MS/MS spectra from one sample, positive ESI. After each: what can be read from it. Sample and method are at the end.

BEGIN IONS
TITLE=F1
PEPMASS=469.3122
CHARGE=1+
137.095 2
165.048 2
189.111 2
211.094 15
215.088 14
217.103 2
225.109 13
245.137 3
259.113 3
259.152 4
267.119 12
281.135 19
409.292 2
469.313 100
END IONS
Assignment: Tentative formulas, best first: C24H46NaO7+, score 0.29. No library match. RT = 8.8 min

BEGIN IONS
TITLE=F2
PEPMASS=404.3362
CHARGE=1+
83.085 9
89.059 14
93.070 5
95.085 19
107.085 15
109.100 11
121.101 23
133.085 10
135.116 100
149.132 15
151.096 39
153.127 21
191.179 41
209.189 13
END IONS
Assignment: Tentative formulas, best first: C22H46NO5+, score 0.88. The first would be C22H42O5 as [M+NH4]+. If C22H46NO5+: main product ions: 209.189 C14H25O+, 191.179 C14H23+, 153.127 C10H17O+, 151.096 C6H15O4+, 149.132 C11H17+, 135.116 C10H15+, 121.101 C9H13+, 109.100 C8H13+, 107.085 C8H11+, 95.085 C7H11+, 93.070 C7H9+, 83.085 C6H11+. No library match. RT = 8.6 min

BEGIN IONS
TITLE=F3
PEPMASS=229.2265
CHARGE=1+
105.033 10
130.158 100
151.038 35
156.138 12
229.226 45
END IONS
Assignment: Tentative composition C13H29N2O+. The call may need more than this one scan. RT = 9.0 min.
Ranked candidates for C13H28N2O [M+H]+: 1,1,3-tributylurea, CCCCNC(=O)N(CCCC)CCCC, p=0.16; other, p=0.84
Assigned peaks: 229.226 C13H29N2O+ precursor; 156.138 C9H18NO+ loss of C4H11N; 130.158 C8H20N+ loss of C5H9NO

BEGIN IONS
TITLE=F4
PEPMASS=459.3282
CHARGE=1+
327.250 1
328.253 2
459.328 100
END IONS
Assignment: The ion is C23H48NaO7+. This ion alone may not settle the call. RT = 9.6 min

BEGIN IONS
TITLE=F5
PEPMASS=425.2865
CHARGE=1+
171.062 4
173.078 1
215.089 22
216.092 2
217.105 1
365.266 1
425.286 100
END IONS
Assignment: Likely formula C22H42O6 ([M+Na]+, ion C22H42NaO6+). RT = 8.7 min.
Assigned peaks: 425.286 C22H42NaO6+ precursor; 365.266 C20H38NaO4+ loss of C2H4O2; 215.089 C8H16NaO5+; 173.078 C6H14NaO4+; 171.062 C6H12NaO4+

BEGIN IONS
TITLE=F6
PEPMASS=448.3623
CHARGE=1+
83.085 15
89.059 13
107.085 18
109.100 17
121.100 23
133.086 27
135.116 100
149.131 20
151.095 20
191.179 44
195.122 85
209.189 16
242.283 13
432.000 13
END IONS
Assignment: Likely formula C24H46O6 ([M+NH4]+, ion C24H50NO6+). RT = 8.7 min.
Assigned peaks: 242.283 C16H36N+; 209.189 C14H25O+; 195.122 C8H19O5+; 191.179 C14H23+; 151.095 C6H15O4+; 149.131 C11H17+; 135.116 C10H15+; 121.100 C9H13+; 109.100 C8H13+; 107.085 C8H11+; 83.085 C6H11+

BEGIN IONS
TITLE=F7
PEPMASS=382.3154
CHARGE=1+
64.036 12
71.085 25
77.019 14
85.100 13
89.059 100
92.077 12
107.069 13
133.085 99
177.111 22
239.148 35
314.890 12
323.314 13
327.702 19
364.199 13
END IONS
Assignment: [M+NH4]+ of C19H40O6, probably 3,6,9,12,15-Pentaoxatetracosan-1-ol, CCCCCCCCCOCCOCCOCCOCCOCCO. RT = 9.1 min.
Ranked candidates for C19H40O6 [M+NH4]+: 3,6,9,12,15-Pentaoxatetracosan-1-ol, CCCCCCCCCOCCOCCOCCOCCOCCO, p=0.70; other, p=0.30
Assigned peaks: 239.148 C10H23O6+ (piece *OCCOCCOCCOCCOCCO); 177.111 C8H17O4+ (piece *CCOCCOCCOCCO); 133.085 C6H13O3+ (piece *CCOCCOCCO); 107.069 C4H11O3+ (piece *OCCOCCO); 89.059 C4H9O2+ (piece *CCOCCO); 85.100 C6H13+ (piece *CCCCCC); 71.085 C5H11+ (piece *CCCCC)

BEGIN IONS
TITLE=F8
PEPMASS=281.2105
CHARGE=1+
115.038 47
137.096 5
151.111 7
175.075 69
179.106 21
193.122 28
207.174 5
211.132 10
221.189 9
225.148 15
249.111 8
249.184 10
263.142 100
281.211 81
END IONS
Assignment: The ion is C17H29O3+. RT = 9.4 min

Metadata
Source given for the study: environmental samples
MS platform: Q Exactive
Sample metadata: setting: GOSHIP cruise, Pacific, deep water (>500 m); material: deep seawater dissolved organic matter
Data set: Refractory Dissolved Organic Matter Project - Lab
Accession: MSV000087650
